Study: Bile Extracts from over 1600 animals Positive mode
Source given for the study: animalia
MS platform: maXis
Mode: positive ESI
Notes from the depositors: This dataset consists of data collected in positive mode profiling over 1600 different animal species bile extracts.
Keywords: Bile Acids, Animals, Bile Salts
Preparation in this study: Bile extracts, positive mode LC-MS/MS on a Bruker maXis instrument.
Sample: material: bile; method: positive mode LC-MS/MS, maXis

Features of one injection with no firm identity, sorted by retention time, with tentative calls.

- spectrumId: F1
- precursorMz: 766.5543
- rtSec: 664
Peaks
- 102.0973 / 6
- 135.1151 / 5
- 158.9493 / 9
- 158.9706 / 22
- 176.0655 / 7
- 195.0023 / 5
- 204.0121 / 5
- 218.9175 / 5
- 226.9496 / 63
- 270.9537 / 9
- 270.9795 / 6
- 294.9260 / 5
- 327.3132 / 5
- 329.2505 / 6 = C22H33O2+
- 359.0301 / 5
- 362.9229 / 7
- 421.2346 / 10
- 430.9035 / 7
- 479.1677 / 5
- 494.2929 / 6
- 630.4084 / 5
- 630.5770 / 100
- 631.4439 / 10
- 631.5785 / 48
- 632.5740 / 7 = C37H79NO4P+
- 763.1704 / 7
- 763.2160 / 10
- 764.1840 / 8
Tentative composition C40H81NO10P+.

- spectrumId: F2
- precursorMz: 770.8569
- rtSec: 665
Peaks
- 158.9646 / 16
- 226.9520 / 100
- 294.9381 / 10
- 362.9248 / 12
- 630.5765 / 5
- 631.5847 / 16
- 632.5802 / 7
Reads as salt cluster ion (C11H7O18F6Na10+).

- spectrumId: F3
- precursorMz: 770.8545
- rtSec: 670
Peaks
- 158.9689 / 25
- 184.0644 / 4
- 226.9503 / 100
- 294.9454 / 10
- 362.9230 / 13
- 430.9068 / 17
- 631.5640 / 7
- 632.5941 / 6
Reads as salt cluster ion (C11H7O18F6Na10+). A better scan would help confirm this.

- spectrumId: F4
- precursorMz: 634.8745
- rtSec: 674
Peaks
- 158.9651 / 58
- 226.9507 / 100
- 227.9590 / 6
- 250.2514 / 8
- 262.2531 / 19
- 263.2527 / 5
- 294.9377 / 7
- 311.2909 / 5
Likely inorganic or metal-containing ion.

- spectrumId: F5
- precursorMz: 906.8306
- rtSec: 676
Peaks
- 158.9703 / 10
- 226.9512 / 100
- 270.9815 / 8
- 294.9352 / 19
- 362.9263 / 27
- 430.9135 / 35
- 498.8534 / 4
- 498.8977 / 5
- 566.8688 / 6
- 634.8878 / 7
Reads as salt cluster ion (C13H13O26Na14+). A better scan would help confirm this.

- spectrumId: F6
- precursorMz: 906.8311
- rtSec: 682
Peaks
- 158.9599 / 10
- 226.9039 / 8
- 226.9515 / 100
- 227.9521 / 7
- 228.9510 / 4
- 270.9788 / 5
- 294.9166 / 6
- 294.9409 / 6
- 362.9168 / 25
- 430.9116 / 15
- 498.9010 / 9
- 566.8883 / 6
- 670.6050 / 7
Reads as salt cluster ion (C13H9O22F6Na12+). A better scan would help confirm this.

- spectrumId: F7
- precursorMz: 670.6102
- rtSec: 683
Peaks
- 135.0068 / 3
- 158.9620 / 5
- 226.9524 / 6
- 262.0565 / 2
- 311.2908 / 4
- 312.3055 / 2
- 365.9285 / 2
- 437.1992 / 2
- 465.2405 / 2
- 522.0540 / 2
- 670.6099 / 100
Tentative composition C44H80NO3+. A better scan would help confirm this.

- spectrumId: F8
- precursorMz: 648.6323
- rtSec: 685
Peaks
- 252.2729 / 7
- 264.2681 / 100 = C18H34N+
- 265.2688 / 13
- 282.2822 / 19
- 283.2758 / 4
- 645.6087 / 7
Tentative composition C42H82NO3+. A better scan would help confirm this.

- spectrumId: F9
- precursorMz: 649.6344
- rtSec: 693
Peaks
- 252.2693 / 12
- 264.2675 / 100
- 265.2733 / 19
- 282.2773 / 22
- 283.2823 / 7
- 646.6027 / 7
A weak lead: Cer 42:2;O2, C42H81NO3, [M+H]+. What was isolated is the M+1 isotope of that ion.

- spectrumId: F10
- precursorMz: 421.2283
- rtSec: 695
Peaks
- 120.9686 / 7 = C2H2O4P+
- 146.9817 / 88 = C2H5NaO4P+
- 203.0156 / 7
- 203.0437 / 28 = C6H13NaO4P+
- 204.0427 / 4
- 221.0263 / 7
- 221.0546 / 68 = C6H15NaO5P+
- 241.1767 / 4 = C12H26NaO3+
- 321.1401 / 100
- 322.1383 / 8
- 421.2330 / 96 = C18H39NaO7P+ precursor
Ion C18H39NaO7P+, likely [M+Na]+ of C18H39O7P; structure open. Class: Organic phosphoric acids and derivatives.
Ranked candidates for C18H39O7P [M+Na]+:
- Tri(butoxyethyl)phosphate, CCCCOCCOP(=O)(OCCOCCCC)OCCOCCCC, p=17%
- something else, p=83%

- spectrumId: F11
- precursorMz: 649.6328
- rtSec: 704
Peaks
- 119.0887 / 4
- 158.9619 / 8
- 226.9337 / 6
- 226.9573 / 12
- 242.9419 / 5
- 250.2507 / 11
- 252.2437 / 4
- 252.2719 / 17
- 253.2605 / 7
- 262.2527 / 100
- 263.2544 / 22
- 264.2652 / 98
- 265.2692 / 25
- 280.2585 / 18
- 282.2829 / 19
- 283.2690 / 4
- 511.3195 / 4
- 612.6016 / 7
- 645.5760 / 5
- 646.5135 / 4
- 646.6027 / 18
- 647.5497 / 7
Tentative composition C42H82NO3+. What was isolated is the M+1 isotope of that ion.

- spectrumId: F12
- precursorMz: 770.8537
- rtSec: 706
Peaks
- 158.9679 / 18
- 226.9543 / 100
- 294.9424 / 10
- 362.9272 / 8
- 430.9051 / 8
Reads as salt cluster ion (C11H7O18F6Na10+).

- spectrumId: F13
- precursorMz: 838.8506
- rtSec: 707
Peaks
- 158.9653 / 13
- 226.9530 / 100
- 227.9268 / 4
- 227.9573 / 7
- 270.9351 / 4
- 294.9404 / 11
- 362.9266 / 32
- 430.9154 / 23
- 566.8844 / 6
Reads as salt cluster ion (C12H8O20F6Na11+).

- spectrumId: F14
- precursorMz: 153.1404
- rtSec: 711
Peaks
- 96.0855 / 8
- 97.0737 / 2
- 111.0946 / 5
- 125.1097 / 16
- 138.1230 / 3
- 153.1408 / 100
Losses from the precursor: C2H4 to 125.1097, C3H6 to 111.0946. No formula scored well. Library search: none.

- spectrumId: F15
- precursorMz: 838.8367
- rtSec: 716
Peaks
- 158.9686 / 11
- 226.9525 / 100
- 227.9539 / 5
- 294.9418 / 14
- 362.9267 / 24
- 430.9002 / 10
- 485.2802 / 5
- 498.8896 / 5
Reads as salt cluster ion (C12H8O20F6Na11+).

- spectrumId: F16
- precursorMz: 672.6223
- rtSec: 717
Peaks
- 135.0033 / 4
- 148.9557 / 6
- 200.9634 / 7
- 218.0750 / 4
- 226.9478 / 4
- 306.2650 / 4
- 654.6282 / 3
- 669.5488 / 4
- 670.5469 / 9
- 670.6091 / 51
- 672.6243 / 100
Likely inorganic or metal-containing ion. A better scan would help confirm this.

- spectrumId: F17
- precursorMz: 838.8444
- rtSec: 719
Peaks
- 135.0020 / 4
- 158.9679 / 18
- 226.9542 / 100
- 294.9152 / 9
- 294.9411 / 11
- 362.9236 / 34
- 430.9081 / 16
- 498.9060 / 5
Reads as salt cluster ion (C12H8O20F6Na11+).

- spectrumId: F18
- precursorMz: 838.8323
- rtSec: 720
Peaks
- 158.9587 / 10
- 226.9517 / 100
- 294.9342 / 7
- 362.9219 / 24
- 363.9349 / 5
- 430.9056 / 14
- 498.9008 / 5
Reads as salt cluster ion (C9H8O17F12P2Na7+).

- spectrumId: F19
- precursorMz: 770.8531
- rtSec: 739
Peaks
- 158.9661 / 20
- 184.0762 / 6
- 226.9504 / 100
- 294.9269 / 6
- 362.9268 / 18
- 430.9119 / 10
Reads as salt cluster ion (C11H7O18F6Na10+). A better scan would help confirm this.
